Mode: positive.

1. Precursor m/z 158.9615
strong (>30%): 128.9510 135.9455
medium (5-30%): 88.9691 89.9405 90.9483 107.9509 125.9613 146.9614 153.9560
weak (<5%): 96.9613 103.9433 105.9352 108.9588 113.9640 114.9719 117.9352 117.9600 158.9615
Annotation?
Reads as inorganic or metal-containing ion. Confidence 0.80. Eluted at 1.5 min.

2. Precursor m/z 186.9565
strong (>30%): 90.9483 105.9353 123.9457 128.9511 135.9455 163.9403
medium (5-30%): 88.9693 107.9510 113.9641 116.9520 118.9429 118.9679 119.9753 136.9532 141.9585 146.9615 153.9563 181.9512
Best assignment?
Reads as inorganic or metal-containing ion. Confidence 0.80. Eluted at 1.7 min.

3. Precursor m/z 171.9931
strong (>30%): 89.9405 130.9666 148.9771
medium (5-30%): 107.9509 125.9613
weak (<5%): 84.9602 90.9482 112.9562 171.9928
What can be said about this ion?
Reads as inorganic or metal-containing ion. Confidence 0.80. Eluted at 1.9 min.

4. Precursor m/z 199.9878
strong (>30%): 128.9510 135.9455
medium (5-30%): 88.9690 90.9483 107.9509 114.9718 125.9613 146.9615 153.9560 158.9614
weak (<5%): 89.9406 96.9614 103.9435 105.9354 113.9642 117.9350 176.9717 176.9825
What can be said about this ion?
Reads as inorganic or metal-containing ion. Confidence 0.80. Eluted at 2.1 min.

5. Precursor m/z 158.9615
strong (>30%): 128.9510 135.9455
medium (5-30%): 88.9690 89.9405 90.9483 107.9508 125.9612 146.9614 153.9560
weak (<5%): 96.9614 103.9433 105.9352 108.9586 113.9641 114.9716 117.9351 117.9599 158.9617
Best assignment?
Reads as inorganic or metal-containing ion. Confidence 0.80. Eluted at 2.1 min.

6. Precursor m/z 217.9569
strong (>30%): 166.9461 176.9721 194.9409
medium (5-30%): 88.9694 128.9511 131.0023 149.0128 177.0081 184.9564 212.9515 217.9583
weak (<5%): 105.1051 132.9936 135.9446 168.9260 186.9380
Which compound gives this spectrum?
Reads as inorganic or metal-containing ion. Confidence 0.80. Eluted at 2.5 min.

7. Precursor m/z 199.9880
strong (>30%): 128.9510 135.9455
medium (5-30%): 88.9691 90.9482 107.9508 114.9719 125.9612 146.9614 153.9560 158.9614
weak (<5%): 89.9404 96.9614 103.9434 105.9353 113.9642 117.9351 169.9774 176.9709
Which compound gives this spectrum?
Reads as inorganic or metal-containing ion. Confidence 0.80. Eluted at 2.7 min.

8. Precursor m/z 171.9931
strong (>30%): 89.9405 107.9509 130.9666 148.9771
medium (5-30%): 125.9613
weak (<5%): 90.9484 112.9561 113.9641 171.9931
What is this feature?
Reads as inorganic or metal-containing ion. Confidence 0.80. Eluted at 2.8 min.

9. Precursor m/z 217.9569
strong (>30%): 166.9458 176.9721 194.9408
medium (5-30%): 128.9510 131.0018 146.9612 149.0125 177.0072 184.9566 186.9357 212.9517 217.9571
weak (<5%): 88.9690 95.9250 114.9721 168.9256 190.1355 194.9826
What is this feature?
Reads as inorganic or metal-containing ion. Confidence 0.80. Eluted at 2.9 min.

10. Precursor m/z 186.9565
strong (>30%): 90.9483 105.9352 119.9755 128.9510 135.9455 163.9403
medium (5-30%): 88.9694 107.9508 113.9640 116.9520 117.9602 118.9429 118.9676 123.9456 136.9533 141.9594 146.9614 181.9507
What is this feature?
Reads as inorganic or metal-containing ion. Confidence 0.80. Eluted at 3.0 min.

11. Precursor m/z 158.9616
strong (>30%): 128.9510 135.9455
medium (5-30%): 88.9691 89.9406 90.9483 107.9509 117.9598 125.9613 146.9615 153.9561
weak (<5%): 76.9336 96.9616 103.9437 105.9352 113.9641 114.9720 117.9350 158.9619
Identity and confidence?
Reads as inorganic or metal-containing ion. Confidence 0.80. Eluted at 3.2 min.

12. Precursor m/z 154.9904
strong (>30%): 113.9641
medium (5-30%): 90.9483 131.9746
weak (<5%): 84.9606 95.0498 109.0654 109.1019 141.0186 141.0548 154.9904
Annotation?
Reads as iron adduct ion (FeC4H7N2O+). Confidence 0.86. Eluted at 3.2 min.

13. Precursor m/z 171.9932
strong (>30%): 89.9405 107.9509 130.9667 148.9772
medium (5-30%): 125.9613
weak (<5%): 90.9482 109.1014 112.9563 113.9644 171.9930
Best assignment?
Reads as inorganic or metal-containing ion. Confidence 0.80. Eluted at 3.2 min.

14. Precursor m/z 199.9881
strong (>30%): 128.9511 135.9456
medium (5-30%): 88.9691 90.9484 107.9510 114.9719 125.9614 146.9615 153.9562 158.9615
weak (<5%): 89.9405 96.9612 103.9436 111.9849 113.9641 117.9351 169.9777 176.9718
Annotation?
Reads as inorganic or metal-containing ion. Confidence 0.80. Eluted at 3.3 min.

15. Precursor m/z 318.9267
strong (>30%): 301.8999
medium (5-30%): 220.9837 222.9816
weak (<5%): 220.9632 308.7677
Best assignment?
Reads as inorganic or metal-containing ion. Confidence 0.65. Eluted at 3.5 min.

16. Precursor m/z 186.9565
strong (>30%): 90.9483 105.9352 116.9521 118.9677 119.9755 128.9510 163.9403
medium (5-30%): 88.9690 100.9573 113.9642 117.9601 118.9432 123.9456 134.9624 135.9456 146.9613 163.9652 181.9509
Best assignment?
Reads as inorganic or metal-containing ion. Confidence 0.80. Eluted at 3.7 min.

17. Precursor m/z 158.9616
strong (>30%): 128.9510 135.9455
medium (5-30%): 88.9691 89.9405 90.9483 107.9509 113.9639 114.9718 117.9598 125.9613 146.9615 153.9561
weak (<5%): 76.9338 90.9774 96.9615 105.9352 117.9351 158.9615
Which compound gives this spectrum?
Reads as inorganic or metal-containing ion. Confidence 0.80. Eluted at 3.8 min.

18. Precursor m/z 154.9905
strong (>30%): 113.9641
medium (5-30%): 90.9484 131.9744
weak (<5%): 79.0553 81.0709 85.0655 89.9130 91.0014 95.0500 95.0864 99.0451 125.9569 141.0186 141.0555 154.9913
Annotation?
Reads as iron adduct ion (FeC4H7N2O+). Confidence 0.86. Eluted at 3.9 min.

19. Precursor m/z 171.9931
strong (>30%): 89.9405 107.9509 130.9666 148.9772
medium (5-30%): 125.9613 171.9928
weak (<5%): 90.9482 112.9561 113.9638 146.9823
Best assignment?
Reads as inorganic or metal-containing ion. Confidence 0.80. Eluted at 3.9 min.

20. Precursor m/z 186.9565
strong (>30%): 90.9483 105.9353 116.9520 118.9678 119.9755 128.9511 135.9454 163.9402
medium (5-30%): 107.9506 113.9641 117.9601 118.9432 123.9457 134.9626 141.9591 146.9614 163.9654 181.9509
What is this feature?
Reads as inorganic or metal-containing ion. Confidence 0.80. Eluted at 4.0 min.

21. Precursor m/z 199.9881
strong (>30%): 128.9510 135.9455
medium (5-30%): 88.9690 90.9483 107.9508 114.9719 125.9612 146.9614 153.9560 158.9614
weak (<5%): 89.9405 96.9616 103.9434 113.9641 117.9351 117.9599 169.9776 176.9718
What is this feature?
Reads as inorganic or metal-containing ion. Confidence 0.80. Eluted at 4.2 min.

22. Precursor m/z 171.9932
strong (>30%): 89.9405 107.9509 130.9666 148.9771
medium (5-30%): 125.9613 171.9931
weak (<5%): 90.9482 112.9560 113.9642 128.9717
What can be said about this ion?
Reads as inorganic or metal-containing ion. Confidence 0.80. Eluted at 4.4 min.

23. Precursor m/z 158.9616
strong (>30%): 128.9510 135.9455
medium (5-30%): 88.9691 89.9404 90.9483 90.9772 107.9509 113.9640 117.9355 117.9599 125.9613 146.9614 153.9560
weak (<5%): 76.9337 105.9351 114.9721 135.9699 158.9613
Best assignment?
Reads as inorganic or metal-containing ion. Confidence 0.80. Eluted at 4.4 min.

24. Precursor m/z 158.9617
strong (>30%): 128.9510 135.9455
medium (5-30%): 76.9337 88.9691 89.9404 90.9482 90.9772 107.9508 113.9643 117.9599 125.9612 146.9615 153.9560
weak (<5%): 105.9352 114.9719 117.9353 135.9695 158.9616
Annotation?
Reads as inorganic or metal-containing ion. Confidence 0.80. Eluted at 4.7 min.

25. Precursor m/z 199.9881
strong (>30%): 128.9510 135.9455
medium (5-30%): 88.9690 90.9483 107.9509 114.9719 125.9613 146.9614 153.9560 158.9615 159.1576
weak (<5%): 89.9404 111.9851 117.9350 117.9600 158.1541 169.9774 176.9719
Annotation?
Reads as inorganic or metal-containing ion. Confidence 0.80. Eluted at 4.8 min.

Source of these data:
Sample origin: Stachytarpheta cayennensis
MS platform: Q Exactive
Run details: material: plant; extract: methanol-water (4:1); method: C18 reverse phase, positive mode, Q Exactive; latitude and longitude as deposited: 21.64 N, 158.07 W
Study: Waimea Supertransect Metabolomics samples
